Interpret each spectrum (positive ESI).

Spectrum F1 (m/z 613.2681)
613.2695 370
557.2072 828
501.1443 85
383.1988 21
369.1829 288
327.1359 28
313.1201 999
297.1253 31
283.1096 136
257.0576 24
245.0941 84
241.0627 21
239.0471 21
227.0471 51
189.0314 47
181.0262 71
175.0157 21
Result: Formula candidates: C30H47O9P2+, score 0.30. Losses from the precursor: C4H8 to 557.2072. Elutes at 531 s.

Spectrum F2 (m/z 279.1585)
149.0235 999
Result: Ion C16H23O4+, likely [M+H]+ of C16H22O4; structure open. Class: Benzene and substituted derivatives. A better scan would help confirm this. Estimated probability 0.78. Elutes at 564 s.
Assigned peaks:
149.0235 C8H5O3+
Structure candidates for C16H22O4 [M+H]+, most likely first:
31% Dibutyl phthalate, CCCCOC(=O)c1ccccc1C(=O)OCCCC
6% Octyl hydrogen phthalate, CCCCCCCCOC(=O)c1ccccc1C(=O)O
6% Diisobutyl phthalate, CC(C)COC(=O)c1ccccc1C(=O)OCC(C)C
57% not listed

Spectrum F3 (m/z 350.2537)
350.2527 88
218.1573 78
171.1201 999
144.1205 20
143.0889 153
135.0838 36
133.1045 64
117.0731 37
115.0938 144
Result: Formula candidates: C18H40NOS2+, score 0.13. Elutes at 521 s.

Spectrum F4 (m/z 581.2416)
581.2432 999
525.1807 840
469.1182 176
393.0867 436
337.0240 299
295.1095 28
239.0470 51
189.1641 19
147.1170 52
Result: Formula candidates: C29H43O8P2+, score 0.28. Losses from the precursor: C4H8 to 525.1807. Small ions: 147.1170 C11H15+. Elutes at 480 s.

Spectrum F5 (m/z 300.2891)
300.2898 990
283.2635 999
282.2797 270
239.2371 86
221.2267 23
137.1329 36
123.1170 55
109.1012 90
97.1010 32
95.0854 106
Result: [M+H]+ of C18H37NO2; probably Palmitoylethanolamide, CCCCCCCCCCCCCCCC(=O)NCCO or a near isomer. Class: Organonitrogen compounds. Estimated probability 0.74. Elutes at 536 s.
Assigned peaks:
300.2898 C18H38NO2+ precursor
283.2635 C18H35O2+
282.2797 C18H36NO+
239.2371 C16H31O+
123.1170 C9H15+
109.1012 C8H13+
95.0854 C7H11+
Structure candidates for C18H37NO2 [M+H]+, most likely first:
74% Palmitoylethanolamide, CCCCCCCCCCCCCCCC(=O)NCCO
4% 2-aminoethyl hexadecanoate, CCCCCCCCCCCCCCCC(=O)OCCN
22% not listed

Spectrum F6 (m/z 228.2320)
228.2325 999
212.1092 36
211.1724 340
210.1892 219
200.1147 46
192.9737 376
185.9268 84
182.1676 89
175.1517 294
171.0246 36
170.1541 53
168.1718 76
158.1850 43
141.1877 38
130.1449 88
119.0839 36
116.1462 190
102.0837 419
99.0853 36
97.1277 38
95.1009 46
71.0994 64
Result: Ion formula C14H30NO+; adduct and structure open. A better scan would help confirm this. Much of the strong signal is not assigned to this ion. Elutes at 545 s.

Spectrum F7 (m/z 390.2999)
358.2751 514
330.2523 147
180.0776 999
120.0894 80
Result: Ion formula probably C24H40NO3+. Estimated probability 0.71. Elutes at 554 s.
Assigned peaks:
358.2751 C23H36NO2+
180.0776 C10H12O3+•

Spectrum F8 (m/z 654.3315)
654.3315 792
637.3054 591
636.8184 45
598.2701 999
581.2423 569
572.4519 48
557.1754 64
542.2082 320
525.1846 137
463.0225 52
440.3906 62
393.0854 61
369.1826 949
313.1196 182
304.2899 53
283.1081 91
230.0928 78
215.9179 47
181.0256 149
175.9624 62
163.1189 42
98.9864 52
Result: Ion formula probably C33H54NO8P2+. A better scan would help confirm this. Estimated probability 0.75. Elutes at 490 s.
Assigned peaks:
654.3315 C33H54NO8P2+ precursor
637.3054 C33H51O8P2+
598.2701 C29H46NO8P2+
581.2423 C29H43O8P2+
542.2082 C25H38NO8P2+
393.0854 C15H23O8P2+
369.1826 C19H30O5P+
313.1196 C15H22O5P+
181.0256 C5H10O5P+

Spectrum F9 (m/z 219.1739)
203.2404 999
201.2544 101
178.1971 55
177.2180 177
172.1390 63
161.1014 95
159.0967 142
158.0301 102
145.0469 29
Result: Ion formula probably C15H23O+. Much of the strong signal is not assigned to this ion. Elutes at 500 s.

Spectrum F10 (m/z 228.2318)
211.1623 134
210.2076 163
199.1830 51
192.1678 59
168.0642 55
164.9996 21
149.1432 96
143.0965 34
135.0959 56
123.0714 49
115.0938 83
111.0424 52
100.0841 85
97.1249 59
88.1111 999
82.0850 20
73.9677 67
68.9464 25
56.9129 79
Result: Ion C14H30NO+, likely [M+H]+ of C14H29NO; structure open. A better scan would help confirm this. Estimated probability 0.71. Elutes at 506 s.
Assigned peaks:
88.1111 C5H14N+
Structure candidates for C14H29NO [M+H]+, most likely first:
18% Tetradecanamide, CCCCCCCCCCCCCC(N)=O
3% 4-(4-propylheptan-4-yl)morpholine, CCCC(CCC)(CCC)N1CCOCC1
79% not listed

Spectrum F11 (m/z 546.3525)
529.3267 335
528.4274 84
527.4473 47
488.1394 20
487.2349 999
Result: Ion formula probably C26H54NNaO7P+. A better scan would help confirm this. Much of the strong signal is not assigned to this ion. Elutes at 550 s.

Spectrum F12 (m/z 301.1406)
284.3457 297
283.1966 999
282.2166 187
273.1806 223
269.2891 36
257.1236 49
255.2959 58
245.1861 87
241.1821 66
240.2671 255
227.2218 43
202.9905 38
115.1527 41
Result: Ion formula C16H22NaO4+; adduct and structure open. Another ion of the same compound would help confirm this. Elutes at 547 s.

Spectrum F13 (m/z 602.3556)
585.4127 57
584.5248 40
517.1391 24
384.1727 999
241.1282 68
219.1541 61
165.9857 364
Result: Ion formula C34H49N3NaO5+; adduct and structure open. A better scan would help confirm this. Elutes at 556 s.

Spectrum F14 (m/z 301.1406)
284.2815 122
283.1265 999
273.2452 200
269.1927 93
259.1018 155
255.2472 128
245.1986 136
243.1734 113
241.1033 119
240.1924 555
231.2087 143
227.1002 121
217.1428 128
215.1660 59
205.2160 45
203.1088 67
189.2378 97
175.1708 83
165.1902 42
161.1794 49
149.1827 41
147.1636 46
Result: Ion formula probably C16H22NaO4+. Another ion of the same compound would help confirm this. Elutes at 513 s.

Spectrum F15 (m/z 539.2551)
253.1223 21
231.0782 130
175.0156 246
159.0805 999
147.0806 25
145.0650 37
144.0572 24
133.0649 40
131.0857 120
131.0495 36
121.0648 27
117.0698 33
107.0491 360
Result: Formula candidates: C31H40O6P+, score 0.53. Top candidate: [M+H]+ of C31H39O6P. Under C31H40O6P+: assigned ions: 231.0782 C10H16O4P+, 175.0156 C6H8O4P+, 159.0805 C11H11O+, 131.0857 C10H11+, 107.0491 C7H7O+. Elutes at 532 s.

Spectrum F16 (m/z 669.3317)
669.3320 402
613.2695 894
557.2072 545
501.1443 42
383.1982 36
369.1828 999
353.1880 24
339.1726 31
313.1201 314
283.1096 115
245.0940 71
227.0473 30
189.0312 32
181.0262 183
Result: Formula candidates: C34H55O9P2+, score 0.08. Losses from the precursor: C4H8 to 613.2695. Elutes at 527 s.

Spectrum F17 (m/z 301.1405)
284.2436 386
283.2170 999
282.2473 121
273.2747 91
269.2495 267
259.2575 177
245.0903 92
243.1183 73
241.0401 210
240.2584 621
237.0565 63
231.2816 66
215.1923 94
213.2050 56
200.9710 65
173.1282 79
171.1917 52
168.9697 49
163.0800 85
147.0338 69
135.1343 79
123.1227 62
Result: Ion formula C16H22NaO4+; adduct and structure open. Another ion of the same compound would help confirm this. Elutes at 568 s.

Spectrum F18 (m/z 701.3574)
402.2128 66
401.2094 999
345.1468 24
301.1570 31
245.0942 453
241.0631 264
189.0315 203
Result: Ion formula probably C35H59O10P2+. Estimated probability 0.75. Elutes at 510 s.
Assigned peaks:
401.2094 C20H34O6P+
245.0942 C11H18O4P+
241.0631 C11H14O4P+
189.0315 C7H10O4P+

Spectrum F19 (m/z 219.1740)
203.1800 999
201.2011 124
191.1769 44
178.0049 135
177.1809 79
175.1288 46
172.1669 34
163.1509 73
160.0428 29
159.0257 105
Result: Ion formula probably C15H23O+. Elutes at 553 s.

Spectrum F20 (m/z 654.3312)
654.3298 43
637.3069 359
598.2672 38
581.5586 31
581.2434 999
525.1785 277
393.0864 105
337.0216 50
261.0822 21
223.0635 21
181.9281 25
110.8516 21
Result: Ion formula probably C33H54NO8P2+. Estimated probability 0.58. Elutes at 469 s.
Assigned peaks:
654.3298 C33H54NO8P2+ precursor
637.3069 C33H51O8P2+
581.2434 C29H43O8P2+
525.1785 C25H35O8P2+
393.0864 C15H23O8P2+
Structure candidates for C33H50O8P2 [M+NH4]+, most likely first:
33% CC(C)(C)c1ccc(OP2(=O)OCC3(CO2)COP(=O)(Oc2ccc(C(C)(C)C)cc2C(C)(C)C)OC3)c(C(C)(C)C)c1
67% not listed

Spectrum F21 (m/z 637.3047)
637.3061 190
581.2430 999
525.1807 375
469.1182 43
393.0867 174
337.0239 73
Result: Formula candidates: C29H49O15+, score 0.75. Top candidate: [M+H]+ of C29H48O15. Under C29H49O15+: main product ions: 581.2430 C25H41O15+, 525.1807 C21H33O15+, 469.1182 C17H25O15+, 393.0867 C11H21O15+, 337.0239 C7H13O15+. Losses from the precursor: C4H8 to 581.2430. Elutes at 506 s.

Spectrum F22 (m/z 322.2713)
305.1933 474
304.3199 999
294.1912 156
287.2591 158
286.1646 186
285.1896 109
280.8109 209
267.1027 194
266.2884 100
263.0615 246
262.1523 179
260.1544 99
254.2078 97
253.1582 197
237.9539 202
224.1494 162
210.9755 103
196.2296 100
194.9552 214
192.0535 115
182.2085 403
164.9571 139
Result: Ion formula probably C18H37NNaO2+. Another ion of the same compound would help confirm this. Elutes at 541 s.

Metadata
Mass spectrometer: LTQ Velos ETD
Run type: pooled QC
Method: lipidomics LC-MS/MS positive mode
Project: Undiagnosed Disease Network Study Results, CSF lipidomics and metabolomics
